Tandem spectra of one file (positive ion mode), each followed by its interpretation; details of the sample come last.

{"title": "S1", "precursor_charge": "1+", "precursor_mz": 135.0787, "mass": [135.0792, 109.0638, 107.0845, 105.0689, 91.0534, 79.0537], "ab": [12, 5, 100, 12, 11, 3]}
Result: Likely formula C9H10O ([M+H]+, ion C9H11O+). It comes off at 4.5 min.
Structure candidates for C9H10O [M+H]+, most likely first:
- 3,4-Dimethylbenzaldehyde, Cc1ccc(C=O)cc1C, p=0.15
- 2,4-Dimethylbenzaldehyde, Cc1ccc(C=O)c(C)c1, p=0.07
- 3,5-Dimethylbenzaldehyde, Cc1cc(C)cc(C=O)c1, p=0.04
- something else, p=0.74
Peak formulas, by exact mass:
- 91.0534 = C7H7+ (loss of C2H4O)
- 105.0689 = C8H9+ (loss of CH2O)
- 107.0845 = C8H11+ (loss of CO)
- 109.0638 = C7H9O+ (loss of C2H2)
- 135.0792 = C9H11O+ precursor

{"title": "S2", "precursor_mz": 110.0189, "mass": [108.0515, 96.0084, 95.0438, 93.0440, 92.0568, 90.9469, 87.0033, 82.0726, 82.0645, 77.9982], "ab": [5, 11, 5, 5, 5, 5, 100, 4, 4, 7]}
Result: Reads as magnesium adduct ion (MgC2H4N3O+). It comes off at 4.3 min.

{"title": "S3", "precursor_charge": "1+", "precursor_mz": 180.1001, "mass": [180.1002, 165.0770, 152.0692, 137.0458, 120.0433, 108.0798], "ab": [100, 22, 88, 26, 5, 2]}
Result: [M+H]+ of C10H13NO2; best candidate, uncertain: ethyl 4-(methylamino)benzoate, CCOC(=O)c1ccc(NC)cc1. It comes off at 3.7 min.
Structure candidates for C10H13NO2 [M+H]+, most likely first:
- ethyl 4-(methylamino)benzoate, CCOC(=O)c1ccc(NC)cc1, p=0.54
- something else, p=0.46
Peak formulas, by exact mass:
- 120.0433 = C7H6NO+ (loss of C3H8O)
- 137.0458 = C7H7NO2+•
- 152.0692 = C8H10NO2+ (loss of C2H4)
- 165.0770 = C9H11NO2+•
- 180.1002 = C10H14NO2+ precursor

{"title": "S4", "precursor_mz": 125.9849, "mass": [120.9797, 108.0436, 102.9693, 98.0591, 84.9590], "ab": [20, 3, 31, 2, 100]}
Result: Reads as calcium adduct ion (CaC3H4NO2+). It comes off at 4.2 min.

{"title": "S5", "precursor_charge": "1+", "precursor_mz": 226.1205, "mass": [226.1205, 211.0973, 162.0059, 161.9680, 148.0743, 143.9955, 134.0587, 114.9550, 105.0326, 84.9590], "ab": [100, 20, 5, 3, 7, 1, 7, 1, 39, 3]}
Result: [M+H]+ of C15H15NO, probably [4-(dimethylamino)phenyl]-phenylmethanone, CN(C)c1ccc(C(=O)c2ccccc2)cc1. Likely class: Benzene and substituted derivatives. It comes off at 4.4 min.
Structure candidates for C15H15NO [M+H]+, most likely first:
- [4-(dimethylamino)phenyl]-phenylmethanone, CN(C)c1ccc(C(=O)c2ccccc2)cc1, p=0.71
- something else, p=0.29
Peak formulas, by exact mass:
- 105.0326 = C7H5O+ benzoyl
- 134.0587 = C8H8NO+ (loss of C7H8)
- 148.0743 = C9H10NO+ (*C(=O)c1ccc(N(C)C)cc1)
- 211.0973 = C14H13NO+•
- 226.1205 = C15H16NO+ precursor

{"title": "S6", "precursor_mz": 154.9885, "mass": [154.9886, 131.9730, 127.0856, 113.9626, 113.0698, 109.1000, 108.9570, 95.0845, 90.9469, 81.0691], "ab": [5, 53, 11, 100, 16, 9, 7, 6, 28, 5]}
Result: Likely inorganic or metal-containing ion. It comes off at 4.4 min.

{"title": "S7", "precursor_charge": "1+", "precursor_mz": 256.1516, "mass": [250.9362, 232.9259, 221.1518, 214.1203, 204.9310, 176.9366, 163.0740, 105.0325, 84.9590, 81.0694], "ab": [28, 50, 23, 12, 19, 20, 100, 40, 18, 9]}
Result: Likely formula C13H18O4 ([M+NH4]+, ion C13H22NO4+). It comes off at 3.5 min.

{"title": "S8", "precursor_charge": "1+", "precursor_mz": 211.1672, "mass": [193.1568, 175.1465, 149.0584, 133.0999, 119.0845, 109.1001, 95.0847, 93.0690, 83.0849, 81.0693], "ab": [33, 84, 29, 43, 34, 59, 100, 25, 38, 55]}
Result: Losses from the precursor: H2O to 193.1568, 2 H2O to 175.1465. By mass alone: 109.1001 C8H13+, 95.0847 C7H11+, 93.0690 C7H9+, 83.0849 C6H11+, 81.0693 C6H9+. It comes off at 3.8 min.

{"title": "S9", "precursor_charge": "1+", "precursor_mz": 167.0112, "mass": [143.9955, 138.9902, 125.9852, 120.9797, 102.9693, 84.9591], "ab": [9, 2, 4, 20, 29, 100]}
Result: Likely inorganic or metal-containing ion. It comes off at 3.4 min.

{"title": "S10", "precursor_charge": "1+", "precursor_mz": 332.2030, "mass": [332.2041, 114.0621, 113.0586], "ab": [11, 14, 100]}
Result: Likely formula C16H26O6 ([M+NH4]+, ion C16H30NO6+). This scan alone may not settle the call. It comes off at 3.9 min.
Peak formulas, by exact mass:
- 113.0586 = C6H9O2+
- 332.2041 = C16H30NO6+ precursor

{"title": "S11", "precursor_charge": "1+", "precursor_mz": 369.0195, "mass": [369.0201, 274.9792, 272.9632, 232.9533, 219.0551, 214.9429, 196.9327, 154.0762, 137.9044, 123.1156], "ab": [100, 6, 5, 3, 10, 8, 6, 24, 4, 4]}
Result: Likely inorganic or metal-containing ion. This scan alone may not settle the call. It comes off at 3.6 min.

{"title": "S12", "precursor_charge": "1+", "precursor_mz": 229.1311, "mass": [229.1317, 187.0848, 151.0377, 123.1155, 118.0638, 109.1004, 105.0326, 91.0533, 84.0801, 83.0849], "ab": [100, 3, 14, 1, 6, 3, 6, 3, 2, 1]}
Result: The ion is C14H17N2O+. It comes off at 4.0 min.
Peak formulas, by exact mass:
- 83.0849 = C6H11+
- 84.0801 = C5H10N+
- 91.0533 = C7H7+
- 105.0326 = C7H5O+
- 109.1004 = C8H13+
- 118.0638 = C8H8N+
- 187.0848 = C11H11N2O+ (loss of C3H6)
- 229.1317 = C14H17N2O+ precursor

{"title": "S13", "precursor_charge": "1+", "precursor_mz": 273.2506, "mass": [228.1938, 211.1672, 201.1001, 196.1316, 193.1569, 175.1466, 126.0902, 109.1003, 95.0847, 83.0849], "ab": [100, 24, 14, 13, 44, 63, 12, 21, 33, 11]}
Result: Losses from the precursor: C2H7N to 228.1938. It comes off at 3.7 min.

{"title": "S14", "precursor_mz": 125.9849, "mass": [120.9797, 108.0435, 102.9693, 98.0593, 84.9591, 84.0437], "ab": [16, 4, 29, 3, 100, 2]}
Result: Reads as calcium adduct ion (CaC3H4NO2+). It comes off at 3.8 min.

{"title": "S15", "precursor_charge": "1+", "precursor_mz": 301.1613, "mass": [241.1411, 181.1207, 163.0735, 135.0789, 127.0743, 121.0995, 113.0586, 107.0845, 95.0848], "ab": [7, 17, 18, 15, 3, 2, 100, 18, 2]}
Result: Ion formula probably C15H25O6+. It comes off at 4.3 min.
Peak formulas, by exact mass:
- 107.0845 = C8H11+
- 113.0586 = C6H9O2+
- 135.0789 = C9H11O+
- 163.0735 = C10H11O2+
- 181.1207 = C11H17O2+
- 241.1411 = C13H21O4+ (loss of C2H4O2)

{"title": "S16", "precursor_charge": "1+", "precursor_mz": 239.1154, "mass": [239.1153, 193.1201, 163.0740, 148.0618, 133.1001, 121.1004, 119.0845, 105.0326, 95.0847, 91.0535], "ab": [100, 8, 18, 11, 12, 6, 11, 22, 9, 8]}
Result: Likely formula C15H14N2O ([M+H]+, ion C15H15N2O+). It comes off at 3.6 min.
Peak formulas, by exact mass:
- 91.0535 = C7H7+
- 95.0847 = C7H11+
- 105.0326 = C7H5O+
- 119.0845 = C9H11+
- 148.0618 = C8H8N2O+•
- 239.1153 = C15H15N2O+ precursor

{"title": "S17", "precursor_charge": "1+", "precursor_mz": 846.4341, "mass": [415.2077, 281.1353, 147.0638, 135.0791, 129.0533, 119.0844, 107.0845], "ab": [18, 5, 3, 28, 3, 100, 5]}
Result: Tentatively Dimethyldibenzylidene sorbitol, Cc1ccc(C2OC3COC(c4ccc(C)c(C)c4)OC3C(C(O)CO)O2)cc1C or a related isomer (C24H30O6, [2M+NH4]+). This ion alone may not settle the call. It comes off at 4.5 min.
Peak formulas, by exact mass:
- 107.0845 = C8H11+
- 119.0844 = C9H11+
- 135.0791 = C9H11O+
- 281.1353 = C15H21O5+
- 415.2077 = C24H31O6+

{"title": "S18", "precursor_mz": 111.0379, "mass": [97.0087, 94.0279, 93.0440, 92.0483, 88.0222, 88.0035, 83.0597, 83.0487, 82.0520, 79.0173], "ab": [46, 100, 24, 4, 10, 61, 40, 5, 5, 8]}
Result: Unassigned. It comes off at 4.4 min.

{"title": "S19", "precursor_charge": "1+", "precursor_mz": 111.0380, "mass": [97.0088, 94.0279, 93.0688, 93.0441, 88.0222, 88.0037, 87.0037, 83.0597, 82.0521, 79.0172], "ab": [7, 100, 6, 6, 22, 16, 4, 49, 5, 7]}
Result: No confident match or formula. It comes off at 3.7 min.

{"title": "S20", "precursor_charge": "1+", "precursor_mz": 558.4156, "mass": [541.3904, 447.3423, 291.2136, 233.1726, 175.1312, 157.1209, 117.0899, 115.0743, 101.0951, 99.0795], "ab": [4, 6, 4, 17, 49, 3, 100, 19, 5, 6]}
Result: [M+NH4]+ of C27H56O10; best candidate, uncertain: PPG (9), CC(O)COC(C)COC(C)COC(C)COC(C)COC(C)COC(C)COC(C)COC(C)CO. It comes off at 4.0 min.
Structure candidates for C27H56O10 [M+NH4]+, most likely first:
- PPG (9), CC(O)COC(C)COC(C)COC(C)COC(C)COC(C)COC(C)COC(C)COC(C)CO, p=0.67
- something else, p=0.33
Peak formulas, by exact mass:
- 99.0795 = C6H11O+
- 101.0951 = C6H13O+
- 115.0743 = C6H11O2+
- 117.0899 = C6H13O2+
- 175.1312 = C9H19O3+
- 233.1726 = C12H25O4+
- 291.2136 = C15H31O5+
- 541.3904 = C27H57O10+ (loss of NH3)

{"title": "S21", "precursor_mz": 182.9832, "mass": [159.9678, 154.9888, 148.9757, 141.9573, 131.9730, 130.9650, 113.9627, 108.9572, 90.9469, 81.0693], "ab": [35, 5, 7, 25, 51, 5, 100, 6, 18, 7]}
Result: Likely inorganic or metal-containing ion. It comes off at 3.5 min.

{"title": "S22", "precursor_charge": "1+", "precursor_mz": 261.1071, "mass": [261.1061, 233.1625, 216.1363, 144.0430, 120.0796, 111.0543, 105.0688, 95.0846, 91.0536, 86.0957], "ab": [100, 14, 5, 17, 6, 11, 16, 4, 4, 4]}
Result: By mass alone: 111.0543 C5H7N2O+, 105.0688 C8H9+, 95.0846 C7H11+, 91.0536 C7H7+, 86.0957 C5H12N+. Often a marker: 91.0536 (benzyl or tropylium), 86.0957 (leucine or isoleucine immonium); isomers are possible. It comes off at 3.5 min.

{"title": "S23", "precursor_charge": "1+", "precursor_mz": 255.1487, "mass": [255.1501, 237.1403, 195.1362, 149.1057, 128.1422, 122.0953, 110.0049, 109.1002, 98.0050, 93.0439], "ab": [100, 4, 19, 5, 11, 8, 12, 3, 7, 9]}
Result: By mass alone: 149.1057 C9H13N2+, 122.0953 C8H12N+, 109.1002 C8H13+, 93.0439 C5H5N2+. It comes off at 3.9 min.

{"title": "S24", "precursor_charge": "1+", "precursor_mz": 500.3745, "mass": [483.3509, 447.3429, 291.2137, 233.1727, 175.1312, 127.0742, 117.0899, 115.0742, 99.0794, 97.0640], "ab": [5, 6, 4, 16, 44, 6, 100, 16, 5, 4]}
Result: [M+NH4]+ of C24H50O9, probably PPG (8), CC(O)COC(C)COC(C)COC(C)COC(C)COC(C)COC(C)COC(C)CO. It comes off at 3.7 min.
Structure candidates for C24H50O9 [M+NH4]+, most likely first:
- PPG (8), CC(O)COC(C)COC(C)COC(C)COC(C)COC(C)COC(C)COC(C)CO, p=0.77
- OCCCOCCCOCCCOCCCOCCCOCCCOCCCOCCCO, p=0.05
- CC(O)COC(C)COC(C)COC(C)COCC(C)OCC(C)OCC(C)OCC(C)O, p=0.04
- something else, p=0.14
Peak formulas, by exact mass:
- 99.0794 = C6H11O+
- 115.0742 = C6H11O2+
- 117.0899 = C6H13O2+
- 127.0742 = C7H11O2+
- 175.1312 = C9H19O3+
- 233.1727 = C12H25O4+

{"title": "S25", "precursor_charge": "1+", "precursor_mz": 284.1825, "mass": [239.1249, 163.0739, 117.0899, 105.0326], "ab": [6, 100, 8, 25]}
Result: Ion formula probably C15H26NO4+. Much of the strong signal is not assigned to this ion. It comes off at 3.5 min.

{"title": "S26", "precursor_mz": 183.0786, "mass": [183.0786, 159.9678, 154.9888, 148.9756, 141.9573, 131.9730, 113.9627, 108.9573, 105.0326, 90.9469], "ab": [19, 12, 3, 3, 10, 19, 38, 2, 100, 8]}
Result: [M+H]+ of C13H10O, probably Benzophenone, O=C(c1ccccc1)c1ccccc1. It comes off at 4.4 min.
Structure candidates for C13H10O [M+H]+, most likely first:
- Benzophenone, O=C(c1ccccc1)c1ccccc1, p=0.80
- something else, p=0.20
Peak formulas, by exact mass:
- 105.0326 = C7H5O+ benzoyl
- 183.0786 = C13H11O+ precursor

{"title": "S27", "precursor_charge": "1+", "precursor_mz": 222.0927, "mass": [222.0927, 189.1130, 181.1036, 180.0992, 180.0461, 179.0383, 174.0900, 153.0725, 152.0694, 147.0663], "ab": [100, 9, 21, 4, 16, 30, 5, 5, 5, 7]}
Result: Likely formula C12H15NOS ([M+H]+, ion C12H16NOS+). It comes off at 3.7 min.
Structure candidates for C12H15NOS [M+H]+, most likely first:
- 1-isothiocyanato-4-methoxy-2-methyl-5-propan-2-ylbenzene, COc1cc(C)c(N=C=S)cc1C(C)C, p=0.11
- something else, p=0.89
Peak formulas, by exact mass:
- 147.0663 = C9H9NO+•
- 153.0725 = C9H13S+ (loss of C3H3NO)
- 174.0900 = C11H12NO+ (loss of CH4S)
- 179.0383 = C9H9NOS+•
- 180.0461 = C9H10NOS+ (loss of C3H6)
- 189.1130 = C12H15NO+•
- 222.0927 = C12H16NOS+ precursor

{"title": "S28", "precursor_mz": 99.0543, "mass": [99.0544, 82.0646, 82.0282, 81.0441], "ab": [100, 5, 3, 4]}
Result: Likely formula C4H6N2O ([M+H]+, ion C4H7N2O+). It comes off at 4.2 min.
Peak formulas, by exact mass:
- 81.0441 = C4H5N2+ (loss of H2O)
- 82.0282 = C4H4NO+ (loss of NH3)
- 99.0544 = C4H7N2O+ precursor

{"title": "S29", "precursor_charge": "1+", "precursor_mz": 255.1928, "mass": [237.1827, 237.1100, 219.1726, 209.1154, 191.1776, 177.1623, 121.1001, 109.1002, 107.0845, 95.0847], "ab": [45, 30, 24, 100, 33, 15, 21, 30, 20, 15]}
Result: The ion is C15H27O3+. It comes off at 4.2 min.
Peak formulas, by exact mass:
- 95.0847 = C7H11+
- 107.0845 = C8H11+
- 109.1002 = C8H13+
- 121.1001 = C9H13+
- 177.1623 = C13H21+ (loss of C2H6O3)
- 191.1776 = C14H23+ (loss of CH2O2 + H2O)
- 219.1726 = C15H23O+ (loss of 2 H2O)
- 237.1827 = C15H25O2+ (loss of H2O)

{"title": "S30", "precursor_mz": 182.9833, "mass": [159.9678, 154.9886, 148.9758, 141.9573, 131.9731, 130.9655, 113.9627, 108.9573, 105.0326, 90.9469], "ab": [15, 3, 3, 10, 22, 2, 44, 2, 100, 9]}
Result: Likely inorganic or metal-containing ion. It comes off at 4.4 min.

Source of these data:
Organism: Homo sapiens
Mass spectrometer: Q Exactive
Preparation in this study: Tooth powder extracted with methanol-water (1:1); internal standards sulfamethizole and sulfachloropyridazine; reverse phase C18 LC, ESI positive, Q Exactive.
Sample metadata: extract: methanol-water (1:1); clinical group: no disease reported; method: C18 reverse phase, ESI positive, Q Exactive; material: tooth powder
Study: phase2 1000 teeth
Keywords: Teeth, Stains
